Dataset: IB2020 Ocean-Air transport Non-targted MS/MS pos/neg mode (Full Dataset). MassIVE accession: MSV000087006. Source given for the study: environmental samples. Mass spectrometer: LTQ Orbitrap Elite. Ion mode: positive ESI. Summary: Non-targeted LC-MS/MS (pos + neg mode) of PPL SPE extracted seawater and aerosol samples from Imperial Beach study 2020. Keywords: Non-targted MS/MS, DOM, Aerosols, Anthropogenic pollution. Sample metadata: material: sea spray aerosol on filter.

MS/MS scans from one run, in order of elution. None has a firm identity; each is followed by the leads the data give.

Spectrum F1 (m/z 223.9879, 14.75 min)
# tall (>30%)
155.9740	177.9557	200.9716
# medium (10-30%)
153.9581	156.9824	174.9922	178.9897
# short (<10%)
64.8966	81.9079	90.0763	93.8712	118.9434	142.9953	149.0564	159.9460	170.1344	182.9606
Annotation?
Likely inorganic or metal-containing ion.

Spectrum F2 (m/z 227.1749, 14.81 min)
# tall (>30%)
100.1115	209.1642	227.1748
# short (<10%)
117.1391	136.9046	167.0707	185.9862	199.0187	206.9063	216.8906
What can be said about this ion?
Composition C12H23N2O2+; not identified further. This scan alone may not settle the call.
Candidates for C12H22N2O2 [M+H]+, with the chance of each: 1,8-diazacyclotetradecane-2,7-dione, O=C1CCCCC(=O)NCCCCCCN1 16% | other 84%
Peaks: 100.1115 = C6H14N+ | 209.1642 = C12H21N2O+ (loss of H2O) | 227.1748 = C12H23N2O2+ precursor

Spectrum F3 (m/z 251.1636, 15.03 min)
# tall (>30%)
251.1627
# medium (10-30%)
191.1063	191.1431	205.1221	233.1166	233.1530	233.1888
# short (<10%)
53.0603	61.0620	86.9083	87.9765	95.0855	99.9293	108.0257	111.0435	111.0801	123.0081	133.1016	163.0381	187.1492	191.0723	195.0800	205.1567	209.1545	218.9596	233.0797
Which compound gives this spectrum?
Composition C15H23O3+; not identified further.

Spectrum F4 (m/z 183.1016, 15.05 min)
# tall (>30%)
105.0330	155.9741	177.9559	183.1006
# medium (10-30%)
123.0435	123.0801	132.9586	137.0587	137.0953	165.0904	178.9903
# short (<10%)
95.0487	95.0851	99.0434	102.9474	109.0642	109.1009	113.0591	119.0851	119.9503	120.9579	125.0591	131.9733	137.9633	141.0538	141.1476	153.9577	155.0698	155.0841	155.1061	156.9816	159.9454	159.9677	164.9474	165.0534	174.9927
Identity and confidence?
Composition C10H15O3+; not identified further. This scan alone may not settle the call.

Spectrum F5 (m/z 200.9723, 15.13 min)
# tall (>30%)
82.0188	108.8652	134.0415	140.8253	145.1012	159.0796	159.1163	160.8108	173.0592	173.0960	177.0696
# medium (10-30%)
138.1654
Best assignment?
Likely inorganic or metal-containing ion. This scan alone may not settle the call.

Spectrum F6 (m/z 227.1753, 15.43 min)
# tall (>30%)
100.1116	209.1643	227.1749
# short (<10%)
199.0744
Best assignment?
C12H23N2O2+; most likely C12H22N2O2 as [M+H]+. No structure assigned.
Candidates for C12H22N2O2 [M+H]+, with the chance of each: 1,8-diazacyclotetradeca-7,14-diene-7,14-diol, OC1=NCCCCCC(O)=NCCCCC1 26% | 1,8-diazacyclotetradecane-2,7-dione, O=C1CCCCC(=O)NCCCCCCN1 11% | 6-(3,4,5,6-tetrahydro-2H-azepin-7-ylamino)hexanoic acid, O=C(O)CCCCCNC1=NCCCCC1 6% | other 57%
Peaks: 100.1116 = C6H14N+ | 209.1643 = C12H21N2O+ (loss of H2O) | 227.1749 = C12H23N2O2+ precursor

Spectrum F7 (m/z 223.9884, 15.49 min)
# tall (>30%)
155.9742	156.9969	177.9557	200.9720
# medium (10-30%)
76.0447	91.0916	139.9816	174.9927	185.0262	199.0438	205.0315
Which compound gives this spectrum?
Likely inorganic or metal-containing ion.

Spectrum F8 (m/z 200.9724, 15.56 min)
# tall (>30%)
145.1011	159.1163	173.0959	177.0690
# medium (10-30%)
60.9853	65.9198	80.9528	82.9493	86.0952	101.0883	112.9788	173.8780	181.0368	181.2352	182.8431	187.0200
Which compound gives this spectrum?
No confident match or formula.

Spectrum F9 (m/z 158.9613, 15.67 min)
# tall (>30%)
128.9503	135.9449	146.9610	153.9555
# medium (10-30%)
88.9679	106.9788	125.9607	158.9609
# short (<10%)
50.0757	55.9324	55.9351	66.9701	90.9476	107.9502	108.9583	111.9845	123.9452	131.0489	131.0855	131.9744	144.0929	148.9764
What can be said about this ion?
Likely inorganic or metal-containing ion.

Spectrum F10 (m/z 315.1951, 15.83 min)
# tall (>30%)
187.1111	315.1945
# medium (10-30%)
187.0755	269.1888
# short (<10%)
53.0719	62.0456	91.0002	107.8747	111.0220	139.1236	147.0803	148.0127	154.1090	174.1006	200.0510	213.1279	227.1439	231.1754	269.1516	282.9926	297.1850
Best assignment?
Tentatively CC(C)c1ccc2c(c1)C(=O)CC1C(C)(C(=O)O)CCCC21C (C20H26O3, [M+H]+). Class: Prenol lipids. This scan alone may not settle the call.
Candidates for C20H26O3 [M+H]+, with the chance of each: CC(C)c1ccc2c(c1)C(=O)CC1C(C)(C(=O)O)CCCC21C 60% | CC(C)c1ccc2c(c1)CC(=O)C1C(C)(C(=O)O)CCCC21C 5% | CC(C)c1ccc2c(c1)C(=O)CC1C(C)(OC=O)CCCC21C 3% | CC(C)c1ccc2c(c1)C(=O)CC1(C)C(C(=O)O)CCCC21C 3% | other 29%
Peaks: 147.0803 = C10H11O+ | 187.0755 = C12H11O2+ | 187.1111 = C13H15O+ | 269.1888 = C19H25O+ (loss of CH2O2) | 297.1850 = C20H25O2+ (loss of H2O) | 315.1945 = C20H27O3+ precursor

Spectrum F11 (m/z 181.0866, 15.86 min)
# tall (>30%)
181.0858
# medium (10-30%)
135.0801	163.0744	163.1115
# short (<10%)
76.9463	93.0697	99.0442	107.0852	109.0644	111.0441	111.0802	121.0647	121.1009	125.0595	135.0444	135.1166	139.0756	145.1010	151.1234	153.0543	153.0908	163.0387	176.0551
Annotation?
Mass differences fit CO to 153.0908, C2H4 to 153.0543, C2H2O to 139.0756, CH2O2 to 135.0801. Fragments with one fitting formula: 153.0908 C9H13O2+, 153.0543 C8H9O3+, 135.0801 C9H11O+, 125.0595 C7H9O2+, 121.1009 C9H13+, 121.0647 C8H9O+, 111.0802 C7H11O+, 111.0441 C6H7O2+, 109.0644 C7H9O+, 107.0852 C8H11+, 99.0442 C5H7O2+, 93.0697 C7H9+.

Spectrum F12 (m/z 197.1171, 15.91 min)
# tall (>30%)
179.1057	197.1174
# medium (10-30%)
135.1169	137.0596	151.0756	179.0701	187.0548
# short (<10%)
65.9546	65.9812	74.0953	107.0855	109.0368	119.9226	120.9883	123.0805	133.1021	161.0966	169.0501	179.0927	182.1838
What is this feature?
Tentatively Loliolide, CC1(C)CC(O)CC2(C)OC(=O)C=C12 (C11H16O3, [M+H]+). This scan alone may not settle the call.
Candidates for C11H16O3 [M+H]+, with the chance of each: Loliolide, CC1(C)CC(O)CC2(C)OC(=O)C=C12 62% | other 38%
Peaks: 107.0855 = C8H11+ (loss of C3H6O3) | 123.0805 = C8H11O+ (loss of C3H6O2) | 135.1169 = C10H15+ (loss of CH2O3) | 137.0596 = C8H9O2+ (loss of C3H8O) | 151.0756 = C9H11O2+ (loss of C2H6O) | 179.1057 = C11H15O2+ (loss of H2O) | 197.1174 = C11H17O3+ precursor
